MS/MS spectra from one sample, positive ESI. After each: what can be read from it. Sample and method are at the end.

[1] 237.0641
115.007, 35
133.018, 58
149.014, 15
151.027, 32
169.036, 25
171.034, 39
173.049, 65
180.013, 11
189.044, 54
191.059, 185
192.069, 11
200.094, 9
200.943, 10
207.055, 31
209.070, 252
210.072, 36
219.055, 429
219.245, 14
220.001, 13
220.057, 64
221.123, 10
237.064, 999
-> Likely formula C14H8N2O2 ([M+H]+, ion C14H9N2O2+). This scan alone may not settle the call. Retention 0.8 min.
Structure candidates for C14H8N2O2 [M+H]+, most likely first: O=c1[nH]c2cc3c4c(cccc4c2[nH]c1=O)C=C3, p=0.20 | O=c1ccc2nc(O)cc3c4ccccc4n1c23, p=0.08 | O=c1cccc(C#CC#Cc2cccc(=O)[nH]2)[nH]1, p=0.06 | none of these, p=0.66
Fragment ions: 191.059 C13H7N2+ (loss of CH2O2) | 207.055 C13H7N2O+ (loss of CH2O) | 209.070 C13H9N2O+ (loss of CO) | 237.064 precursor

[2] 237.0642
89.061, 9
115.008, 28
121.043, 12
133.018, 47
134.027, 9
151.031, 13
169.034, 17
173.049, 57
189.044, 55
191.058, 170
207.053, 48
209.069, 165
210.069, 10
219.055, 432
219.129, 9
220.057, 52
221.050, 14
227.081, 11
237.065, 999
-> Reads as metal adduct ion. Retention 0.8 min.

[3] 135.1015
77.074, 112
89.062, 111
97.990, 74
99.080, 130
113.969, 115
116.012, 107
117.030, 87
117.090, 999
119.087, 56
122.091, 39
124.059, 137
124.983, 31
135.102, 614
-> Likely formula C6H14O3 ([M+H]+, ion C6H15O3+). This scan alone may not settle the call. Retention 0.9 min.
Structure candidates for C6H14O3 [M+H]+, most likely first: Trimethylolpropane, CCC(CO)(CO)CO, p=0.15 | 1,1'-oxydi-2-propanol, CC(O)COCC(C)O, p=0.05 | none of these, p=0.80
Fragment ions: 89.062 C4H9O2+ (loss of C2H6O) | 99.080 C6H11O+ (loss of 2 H2O) | 117.090 C6H13O2+ (loss of H2O) | 135.102 precursor

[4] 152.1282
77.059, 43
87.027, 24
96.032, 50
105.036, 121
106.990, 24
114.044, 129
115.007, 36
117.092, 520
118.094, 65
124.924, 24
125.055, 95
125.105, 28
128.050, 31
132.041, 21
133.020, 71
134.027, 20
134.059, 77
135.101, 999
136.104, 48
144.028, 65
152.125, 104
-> Likely formula C6H14O3 ([M+NH4]+, ion C6H18NO3+). Class: Organooxygen compounds. Retention 0.9 min.
Structure candidates for C6H14O3 [M+NH4]+, most likely first: 1,1'-oxydi-2-propanol, CC(O)COCC(C)O, p=0.17 | poly(propylene glycol) macromolecule, CC(O)COC(C)CO, p=0.12 | 3-(3-hydroxypropoxy)propan-1-ol, OCCCOCCCO, p=0.07 | none of these, p=0.64
Fragment ions: 77.059 C3H9O2+ (loss of C3H9NO) | 117.092 C6H13O2+ (loss of H2O + NH3) | 135.101 C6H15O3+ (loss of NH3)

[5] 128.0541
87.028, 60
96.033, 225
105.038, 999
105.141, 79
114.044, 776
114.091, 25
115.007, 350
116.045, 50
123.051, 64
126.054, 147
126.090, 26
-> Best ion formula, uncertain: C6H10NS+. This scan alone may not settle the call. Some main peaks are unassigned, so the spectrum may be mixed. Retention 0.9 min.

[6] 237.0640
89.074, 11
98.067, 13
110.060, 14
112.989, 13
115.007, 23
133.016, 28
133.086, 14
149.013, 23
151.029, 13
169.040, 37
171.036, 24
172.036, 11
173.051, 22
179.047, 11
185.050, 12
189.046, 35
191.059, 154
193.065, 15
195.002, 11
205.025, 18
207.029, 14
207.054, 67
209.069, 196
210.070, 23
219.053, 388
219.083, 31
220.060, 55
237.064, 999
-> Reads as metal adduct ion. Retention 0.9 min.

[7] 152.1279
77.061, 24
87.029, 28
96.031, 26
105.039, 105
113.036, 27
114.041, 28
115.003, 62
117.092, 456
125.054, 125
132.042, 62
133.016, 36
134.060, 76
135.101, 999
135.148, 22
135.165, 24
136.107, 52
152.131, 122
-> Likely formula C6H14O3 ([M+NH4]+, ion C6H18NO3+). Retention 0.9 min.
Structure candidates for C6H14O3 [M+NH4]+, most likely first: 1,1'-oxydi-2-propanol, CC(O)COCC(C)O, p=0.17 | poly(propylene glycol) macromolecule, CC(O)COC(C)CO, p=0.12 | 3-(3-hydroxypropoxy)propan-1-ol, OCCCOCCCO, p=0.07 | none of these, p=0.64
Fragment ions: 117.092 C6H13O2+ (loss of H2O + NH3) | 135.101 C6H15O3+ (loss of NH3)

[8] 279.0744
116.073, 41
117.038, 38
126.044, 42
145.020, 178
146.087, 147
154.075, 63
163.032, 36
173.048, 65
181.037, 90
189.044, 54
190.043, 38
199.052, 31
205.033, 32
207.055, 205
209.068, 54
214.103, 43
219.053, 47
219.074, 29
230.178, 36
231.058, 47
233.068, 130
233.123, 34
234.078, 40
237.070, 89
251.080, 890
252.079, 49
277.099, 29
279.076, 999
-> Best ion formula, uncertain: C16H11N2O3+. This scan alone may not settle the call. Retention 0.9 min.
Fragment ions: 207.055 C13H7N2O+ (loss of C3H4O2) | 251.080 C15H11N2O2+ (loss of CO) | 279.076 precursor

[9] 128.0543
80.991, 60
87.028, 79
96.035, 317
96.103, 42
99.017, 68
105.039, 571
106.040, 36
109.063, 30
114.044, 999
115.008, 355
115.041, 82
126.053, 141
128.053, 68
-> Best ion formula, uncertain: C6H10NS+. This scan alone may not settle the call. Some main peaks are unassigned, so the spectrum may be mixed. Retention 0.9 min.

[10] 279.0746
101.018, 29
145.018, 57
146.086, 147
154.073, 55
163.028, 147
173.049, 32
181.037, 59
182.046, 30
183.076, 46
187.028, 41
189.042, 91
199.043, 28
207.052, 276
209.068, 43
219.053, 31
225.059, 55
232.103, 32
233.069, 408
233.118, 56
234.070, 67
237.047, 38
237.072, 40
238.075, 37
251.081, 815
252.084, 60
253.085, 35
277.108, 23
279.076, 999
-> Best ion formula, uncertain: C16H11N2O3+. This scan alone may not settle the call. Retention 0.9 min.
Fragment ions: 233.069 C15H9N2O+ (loss of CH2O2) | 251.081 C15H11N2O2+ (loss of CO) | 279.076 precursor

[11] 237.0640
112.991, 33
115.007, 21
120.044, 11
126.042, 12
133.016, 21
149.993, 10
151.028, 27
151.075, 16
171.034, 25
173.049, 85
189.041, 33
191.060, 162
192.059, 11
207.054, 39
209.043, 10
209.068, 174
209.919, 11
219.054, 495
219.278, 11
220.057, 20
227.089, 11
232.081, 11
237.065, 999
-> Likely formula C14H8N2O2 ([M+H]+, ion C14H9N2O2+). This scan alone may not settle the call. Retention 0.9 min.
Structure candidates for C14H8N2O2 [M+H]+, most likely first: O=c1[nH]c2cc3c4c(cccc4c2[nH]c1=O)C=C3, p=0.22 | O=c1ccc2nc(O)cc3c4ccccc4n1c23, p=0.09 | O=c1cccc(C#CC#Cc2cccc(=O)[nH]2)[nH]1, p=0.07 | none of these, p=0.62
Fragment ions: 191.060 C13H7N2+ (loss of CH2O2) | 207.054 C13H7N2O+ (loss of CH2O) | 237.065 precursor

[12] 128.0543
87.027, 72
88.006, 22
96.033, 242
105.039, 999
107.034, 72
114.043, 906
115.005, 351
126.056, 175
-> Best ion formula, uncertain: C6H10NS+. This scan alone may not settle the call. Some main peaks are unassigned, so the spectrum may be mixed. Retention 0.9 min.

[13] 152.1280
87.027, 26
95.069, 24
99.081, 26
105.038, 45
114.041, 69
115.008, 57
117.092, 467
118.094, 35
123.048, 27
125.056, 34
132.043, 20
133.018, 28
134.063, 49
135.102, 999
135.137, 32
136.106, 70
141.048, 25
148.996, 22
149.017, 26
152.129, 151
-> Likely formula C6H14O3 ([M+NH4]+, ion C6H18NO3+). Class: Organooxygen compounds. Retention 0.9 min.
Structure candidates for C6H14O3 [M+NH4]+, most likely first: 1,1'-oxydi-2-propanol, CC(O)COCC(C)O, p=0.17 | poly(propylene glycol) macromolecule, CC(O)COC(C)CO, p=0.12 | 3-(3-hydroxypropoxy)propan-1-ol, OCCCOCCCO, p=0.07 | none of these, p=0.64
Fragment ions: 117.092 C6H13O2+ (loss of H2O + NH3) | 135.102 C6H15O3+ (loss of NH3) | 152.129 precursor

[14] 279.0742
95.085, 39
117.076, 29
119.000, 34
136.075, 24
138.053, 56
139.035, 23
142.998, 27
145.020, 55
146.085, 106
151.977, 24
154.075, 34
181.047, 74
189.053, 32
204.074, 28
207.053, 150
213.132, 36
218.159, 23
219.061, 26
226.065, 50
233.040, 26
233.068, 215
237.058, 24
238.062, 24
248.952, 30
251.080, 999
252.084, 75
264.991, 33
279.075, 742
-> Best ion formula, uncertain: C16H11N2O3+. This scan alone may not settle the call. Retention 1.0 min.
Fragment ions: 207.053 C13H7N2O+ (loss of C3H4O2) | 251.080 C15H11N2O2+ (loss of CO) | 279.075 precursor

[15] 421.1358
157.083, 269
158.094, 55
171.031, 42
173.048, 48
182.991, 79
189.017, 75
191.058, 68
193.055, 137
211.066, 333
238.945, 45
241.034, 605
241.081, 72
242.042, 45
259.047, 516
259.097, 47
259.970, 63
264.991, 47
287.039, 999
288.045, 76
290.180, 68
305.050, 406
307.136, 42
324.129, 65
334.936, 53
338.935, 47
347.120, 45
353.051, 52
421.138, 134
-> Candidate ion formulas, none certain: C18H21N4O8+ 0.09. Retention 1.0 min.

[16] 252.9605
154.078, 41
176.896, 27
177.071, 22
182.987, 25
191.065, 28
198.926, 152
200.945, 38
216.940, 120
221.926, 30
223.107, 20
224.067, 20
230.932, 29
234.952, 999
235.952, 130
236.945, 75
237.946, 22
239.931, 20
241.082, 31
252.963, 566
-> Reads as inorganic or metal-containing ion. Retention 1.0 min.

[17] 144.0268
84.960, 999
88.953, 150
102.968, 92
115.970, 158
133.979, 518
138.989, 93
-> Reads as inorganic or metal-containing ion. Retention 1.1 min.

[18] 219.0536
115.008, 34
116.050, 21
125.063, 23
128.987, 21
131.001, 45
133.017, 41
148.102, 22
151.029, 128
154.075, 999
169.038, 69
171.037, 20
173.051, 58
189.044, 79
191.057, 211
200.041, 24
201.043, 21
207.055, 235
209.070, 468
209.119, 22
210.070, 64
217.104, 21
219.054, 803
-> Likely calcium adduct ion: CaC7H15O5+. This scan alone may not settle the call. Retention 1.1 min.

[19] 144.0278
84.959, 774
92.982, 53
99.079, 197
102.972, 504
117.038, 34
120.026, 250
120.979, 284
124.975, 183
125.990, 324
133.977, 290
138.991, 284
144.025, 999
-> Reads as inorganic or metal-containing ion. This scan alone may not settle the call. Retention 1.1 min.

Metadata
Organism or sample type: Homo sapiens
Acquired on: maXis
Method: C18 reverse phase, ESI positive, maXis
Material: facial skin swab
Clinical group: healthy
Extract: ethanol-water 1:1
Dataset: Shiseido skin samples
Repository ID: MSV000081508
